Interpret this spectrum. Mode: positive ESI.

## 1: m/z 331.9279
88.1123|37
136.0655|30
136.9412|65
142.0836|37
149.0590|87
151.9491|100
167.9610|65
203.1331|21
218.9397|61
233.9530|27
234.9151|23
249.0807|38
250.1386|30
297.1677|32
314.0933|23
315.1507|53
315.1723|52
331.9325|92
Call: Low-mass fragments fit 88.1123 C5H14N+. Elutes at 0.5 min.

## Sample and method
Organism or sample type: Homo sapiens
Dose: 200 µM oleate for 24 h
Genotype: PPP1R3B knockdown (shRNA)
Strain: HuH-7_Lok
Medium: delipidated serum DMEM
Treatment: BSA-oleate
Material: HuH-7_Lok liver cell line cells
Data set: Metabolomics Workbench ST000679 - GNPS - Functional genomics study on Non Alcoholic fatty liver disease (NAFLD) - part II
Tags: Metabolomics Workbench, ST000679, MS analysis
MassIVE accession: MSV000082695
